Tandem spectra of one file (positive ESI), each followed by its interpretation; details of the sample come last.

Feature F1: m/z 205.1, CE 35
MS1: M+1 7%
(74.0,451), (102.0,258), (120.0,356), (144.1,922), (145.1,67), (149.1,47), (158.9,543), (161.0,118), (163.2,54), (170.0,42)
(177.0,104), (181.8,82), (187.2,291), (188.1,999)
Tentative composition C10H14NaO3+. The call may need more than this one scan. Observed at 9.1 min.

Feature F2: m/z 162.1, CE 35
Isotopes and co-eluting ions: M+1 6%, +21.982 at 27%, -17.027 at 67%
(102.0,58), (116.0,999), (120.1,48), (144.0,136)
Tentative composition C6H12NO4+. The call may need more than this one scan. Observed at 9.2 min.

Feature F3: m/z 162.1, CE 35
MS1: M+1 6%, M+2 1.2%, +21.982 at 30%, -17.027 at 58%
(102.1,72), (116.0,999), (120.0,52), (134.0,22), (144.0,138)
Tentative composition C6H12NO4+. The call may need more than this one scan. Observed at 9.2 min.

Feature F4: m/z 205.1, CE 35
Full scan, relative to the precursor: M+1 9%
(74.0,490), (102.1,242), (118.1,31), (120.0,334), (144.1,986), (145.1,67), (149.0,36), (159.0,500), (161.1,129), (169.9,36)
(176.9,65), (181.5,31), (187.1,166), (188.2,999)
Tentative composition C7H13N2O5+. The call may need more than this one scan. Observed at 9.1 min.

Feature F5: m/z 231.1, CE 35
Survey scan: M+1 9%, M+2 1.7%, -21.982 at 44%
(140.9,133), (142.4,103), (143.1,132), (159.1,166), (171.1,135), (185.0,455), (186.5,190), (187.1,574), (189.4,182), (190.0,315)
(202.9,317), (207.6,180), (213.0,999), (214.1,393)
Tentative composition C14H15OS+. The call may need more than this one scan. Observed at 9.2 min.

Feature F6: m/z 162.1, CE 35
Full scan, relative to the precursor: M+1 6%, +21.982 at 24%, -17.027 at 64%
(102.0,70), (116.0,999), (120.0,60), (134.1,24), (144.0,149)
Tentative composition C6H12NO4+. The call may need more than this one scan. Observed at 9.1 min.

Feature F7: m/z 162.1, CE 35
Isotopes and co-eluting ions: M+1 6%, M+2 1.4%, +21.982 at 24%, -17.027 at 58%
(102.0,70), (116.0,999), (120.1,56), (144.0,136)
Tentative composition C6H12NO4+. The call may need more than this one scan. Observed at 9.1 min.

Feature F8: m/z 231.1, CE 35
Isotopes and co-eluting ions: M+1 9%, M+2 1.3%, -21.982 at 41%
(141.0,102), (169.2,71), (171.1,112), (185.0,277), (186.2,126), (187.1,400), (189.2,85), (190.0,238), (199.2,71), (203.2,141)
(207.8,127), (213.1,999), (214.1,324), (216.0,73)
Tentative composition C14H15OS+. The call may need more than this one scan. Observed at 9.3 min.

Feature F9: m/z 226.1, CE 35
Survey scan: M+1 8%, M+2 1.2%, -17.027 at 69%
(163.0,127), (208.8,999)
Tentative composition C8H20NO6+. The call may need more than this one scan. Observed at 9.4 min.

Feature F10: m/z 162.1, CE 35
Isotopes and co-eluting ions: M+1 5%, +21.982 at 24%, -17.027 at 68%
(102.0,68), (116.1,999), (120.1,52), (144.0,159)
Tentative composition C6H12NO4+. The call may need more than this one scan. Observed at 9.2 min.

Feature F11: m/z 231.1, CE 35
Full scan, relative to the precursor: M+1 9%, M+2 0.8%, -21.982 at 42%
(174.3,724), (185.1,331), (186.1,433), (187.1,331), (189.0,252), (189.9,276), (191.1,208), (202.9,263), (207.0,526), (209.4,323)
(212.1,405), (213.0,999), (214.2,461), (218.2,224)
Tentative composition C14H15OS+. The call may need more than this one scan. Observed at 9.4 min.

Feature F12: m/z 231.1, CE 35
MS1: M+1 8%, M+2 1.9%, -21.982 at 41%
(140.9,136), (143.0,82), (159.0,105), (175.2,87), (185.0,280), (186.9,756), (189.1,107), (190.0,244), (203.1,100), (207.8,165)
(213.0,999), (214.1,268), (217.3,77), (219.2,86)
Tentative composition C14H15OS+. The call may need more than this one scan. Observed at 9.2 min.

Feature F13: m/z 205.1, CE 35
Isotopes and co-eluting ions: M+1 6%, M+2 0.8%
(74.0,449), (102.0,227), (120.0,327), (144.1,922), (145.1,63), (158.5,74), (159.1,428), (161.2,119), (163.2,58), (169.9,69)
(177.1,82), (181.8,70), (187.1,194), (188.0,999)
Tentative composition C7H13N2O5+. The call may need more than this one scan. Observed at 9.1 min.

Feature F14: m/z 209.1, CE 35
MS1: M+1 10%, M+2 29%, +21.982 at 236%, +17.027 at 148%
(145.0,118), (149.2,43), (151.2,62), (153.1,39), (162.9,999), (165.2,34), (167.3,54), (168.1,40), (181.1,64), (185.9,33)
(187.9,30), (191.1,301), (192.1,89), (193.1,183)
Tentative composition C9H13N4O2+. The call may need more than this one scan. Observed at 9.3 min.

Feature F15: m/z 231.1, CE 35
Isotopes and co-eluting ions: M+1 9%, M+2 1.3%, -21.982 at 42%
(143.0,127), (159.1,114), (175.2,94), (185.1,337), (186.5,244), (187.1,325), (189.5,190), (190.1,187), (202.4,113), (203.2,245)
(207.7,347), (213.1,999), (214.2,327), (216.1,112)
Tentative composition C14H15OS+. The call may need more than this one scan. Observed at 9.3 min.

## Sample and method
Listed for the study as a whole: Medicago truncatula, blank sample
Mass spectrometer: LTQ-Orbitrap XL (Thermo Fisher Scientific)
Run details: organism: Medicago truncatula; cultivar: Jemalong A17; tissue: shoot; treatment: 34S-labeled
Data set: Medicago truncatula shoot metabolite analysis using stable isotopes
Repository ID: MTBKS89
